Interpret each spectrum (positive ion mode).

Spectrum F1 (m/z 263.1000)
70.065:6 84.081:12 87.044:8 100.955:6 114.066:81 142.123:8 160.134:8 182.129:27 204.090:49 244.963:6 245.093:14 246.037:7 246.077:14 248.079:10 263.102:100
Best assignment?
Ion formula C11H16N2NaO4+; adduct and structure open. Another ion of the same compound would help confirm this. Retention 35 s.

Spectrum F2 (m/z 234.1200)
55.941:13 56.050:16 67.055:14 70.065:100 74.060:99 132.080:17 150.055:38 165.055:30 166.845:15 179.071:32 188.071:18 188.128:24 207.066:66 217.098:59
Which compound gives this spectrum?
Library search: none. No confident formula. Low-mass fragments fit 74.060 C3H8NO+, 70.065 C4H8N+, 67.055 C5H7+, 56.050 C3H6N+. Retention 34 s.

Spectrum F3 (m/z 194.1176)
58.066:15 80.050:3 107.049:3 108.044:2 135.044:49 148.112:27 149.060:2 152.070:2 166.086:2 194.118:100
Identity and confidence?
Tentatively (4-carboxyphenyl)methyl-trimethylazanium, C[N+](C)(C)Cc1ccc(C(=O)O)cc1 (C11H16NO2, [M]+). (p = 0.54). Retention 39 s.
Assigned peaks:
58.066 C3H8N+
80.050 C5H6N+
107.049 C7H7O+
135.044 C8H7O2+
148.112 C10H14N+
149.060 C9H9O2+
152.070 C8H10NO2+
166.086 C9H12NO2+
194.118 precursor
Structure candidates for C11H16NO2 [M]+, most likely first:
(4-carboxyphenyl)methyl-trimethylazanium, C[N+](C)(C)Cc1ccc(C(=O)O)cc1 (0.54)
(3-carboxyphenyl)methyl-trimethylazanium, C[N+](C)(C)Cc1cccc(C(=O)O)c1 (0.06)
something else (0.40)

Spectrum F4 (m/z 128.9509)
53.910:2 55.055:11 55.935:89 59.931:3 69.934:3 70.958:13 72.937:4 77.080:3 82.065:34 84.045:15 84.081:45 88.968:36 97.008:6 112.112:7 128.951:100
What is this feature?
Likely inorganic or metal-containing ion. (p = 0.80). Retention 38 s.

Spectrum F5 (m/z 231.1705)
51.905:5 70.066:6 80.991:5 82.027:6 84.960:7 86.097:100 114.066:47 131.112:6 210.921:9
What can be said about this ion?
Best ion formula, uncertain: C11H23N2O3+. (p = 0.75). Retention 40 s.
Assigned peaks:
70.066 C4H8N+
86.097 C5H12N+

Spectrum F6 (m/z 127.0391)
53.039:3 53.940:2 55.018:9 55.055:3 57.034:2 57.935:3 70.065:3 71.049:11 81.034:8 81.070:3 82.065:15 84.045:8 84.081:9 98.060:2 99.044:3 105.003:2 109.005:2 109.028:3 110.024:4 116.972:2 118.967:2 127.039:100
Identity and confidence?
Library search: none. No confident formula. Neutral losses: H2O to 109.028, CO to 99.044, CH2O2 to 81.034, C2H2O3 to 53.039. Low-mass fragments fit 109.028 C6H5O2+, 99.044 C5H7O2+, 81.034 C5H5O+, 71.049 C4H7O+, 57.034 C3H5O+, 55.055 C4H7+, 55.018 C3H3O+, 53.039 C4H5+. Retention 36 s.

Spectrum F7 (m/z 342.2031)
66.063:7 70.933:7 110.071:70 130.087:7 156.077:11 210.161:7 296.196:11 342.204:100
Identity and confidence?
Ion C16H28N3O5+, likely [M+H]+ of C16H27N3O5; structure open. (p = 0.84). Retention 40 s.
Assigned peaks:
110.071 C5H8N3+
130.087 C6H12NO2+
156.077 C6H10N3O2+
210.161 C11H20N3O+
296.196 C15H26N3O3+
342.204 precursor
Structure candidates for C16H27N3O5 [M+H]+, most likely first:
O=C(CC(O)CCCCCCCO)NC(Cc1cnc[nH]1)C(=O)O (in silico) (0.16)
something else (0.84)

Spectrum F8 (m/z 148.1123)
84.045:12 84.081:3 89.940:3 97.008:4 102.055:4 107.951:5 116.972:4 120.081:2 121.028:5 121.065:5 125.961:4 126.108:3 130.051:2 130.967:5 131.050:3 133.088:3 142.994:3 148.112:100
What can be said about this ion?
Ion formula C10H14N+; adduct and structure open. Possibly formed in the source. Retention 41 s.

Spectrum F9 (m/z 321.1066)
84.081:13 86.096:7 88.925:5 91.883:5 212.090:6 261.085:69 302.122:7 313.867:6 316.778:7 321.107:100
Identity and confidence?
Best ion formula, uncertain: C13H18N2NaO6+. This scan alone may not settle the call. (p = 0.78). Retention 37 s.
Assigned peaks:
84.081 C5H10N+
86.096 C5H12N+
212.090 C8H15NNaO4+
261.085 C11H14N2NaO4+
321.107 precursor

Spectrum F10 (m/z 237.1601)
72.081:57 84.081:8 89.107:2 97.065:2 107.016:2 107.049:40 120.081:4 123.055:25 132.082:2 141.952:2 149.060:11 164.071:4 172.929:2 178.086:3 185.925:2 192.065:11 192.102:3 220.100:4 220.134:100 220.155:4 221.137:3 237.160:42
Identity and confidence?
Tentatively N-(4-aminobutyl)-3-(4-hydroxyphenyl)propanimidic acid, NCCCCNC(=O)CCc1ccc(O)cc1 (C13H20N2O2, [M+H]+). (p = 0.62). Retention 37 s.
Assigned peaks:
72.081 C4H10N+
84.081 C5H10N+
107.049 C7H7O+
120.081 C8H10N+
123.055 C6H7N2O+
149.060 C9H9O2+
220.134 C13H18NO2+
237.160 precursor
Structure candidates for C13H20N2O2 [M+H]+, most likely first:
N-(4-aminobutyl)-3-(4-hydroxyphenyl)propanimidic acid, NCCCCNC(=O)CCc1ccc(O)cc1 (0.62)
N-(4-aminobutyl)-3-(2-hydroxyphenyl)propanamide, NCCCCNC(=O)CCc1ccccc1O (0.04)
something else (0.34)

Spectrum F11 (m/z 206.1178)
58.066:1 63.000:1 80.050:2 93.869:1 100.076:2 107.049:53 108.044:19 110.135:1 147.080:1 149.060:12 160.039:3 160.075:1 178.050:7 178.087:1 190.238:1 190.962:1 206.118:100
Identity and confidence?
Ion C12H16NO2+, likely [M+H]+ of C12H15NO2; structure open. (p = 0.71). Retention 38 s.
Assigned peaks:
80.050 C5H6N+
107.049 C7H7O+
108.044 C6H6NO+
149.060 C9H9O2+
206.118 precursor
Structure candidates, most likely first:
N-cyclopropyl-3-(4-hydroxyphenyl)propanamide, O=C(CCc1ccc(O)cc1)NC1CC1 as [M+H]+ (0.26)
O=C(CCc1ccc(O)cc1)NCCCO as [M+H-H2O]+ (in silico) (0.03)
something else (0.71)

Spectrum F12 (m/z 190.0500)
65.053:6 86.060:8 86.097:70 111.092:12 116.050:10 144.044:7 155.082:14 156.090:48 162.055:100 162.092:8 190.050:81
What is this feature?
Ion C10H8NO3+, likely [M+H]+ of C10H7NO3; structure open. Retention 39 s.

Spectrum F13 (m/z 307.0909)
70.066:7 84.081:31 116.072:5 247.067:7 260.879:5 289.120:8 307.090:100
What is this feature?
Best ion formula, uncertain: C12H16N2NaO6+. This scan alone may not settle the call. (p = 0.70). Retention 34 s.
Assigned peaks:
70.066 C4H8N+
84.081 C5H10N+
116.072 C5H10NO2+
307.090 precursor

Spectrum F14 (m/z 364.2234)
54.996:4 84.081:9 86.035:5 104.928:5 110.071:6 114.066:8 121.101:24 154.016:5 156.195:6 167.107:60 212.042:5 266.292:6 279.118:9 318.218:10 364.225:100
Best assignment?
Best ion formula, uncertain: C19H30N3O4+. This scan alone may not settle the call. (p = 0.81). Retention 37 s.
Assigned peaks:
84.081 C5H10N+
110.071 C5H8N3+
114.066 C4H8N3O+
121.101 C9H13+
167.107 C10H15O2+
318.218 C18H28N3O2+
364.225 precursor

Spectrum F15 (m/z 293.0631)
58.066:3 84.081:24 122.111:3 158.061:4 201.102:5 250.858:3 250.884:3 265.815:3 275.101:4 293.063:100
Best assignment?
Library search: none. No confident formula. Low-mass fragments fit 84.081 C5H10N+, 58.066 C3H8N+. Retention 34 s.

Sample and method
Sample origin: Mus musculus
MS platform: Q Exactive
Social defeat: SHC
Treatment: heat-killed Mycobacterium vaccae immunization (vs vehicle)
Strain: C57BL/6N
Material: feces
Setting: chronic disruption of rhythms
Time: day 62
Latitude and longitude as deposited: 40.10 N, 107.25 W
Method: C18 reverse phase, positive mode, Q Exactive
Data set: ONR Primary - Stool
MassIVE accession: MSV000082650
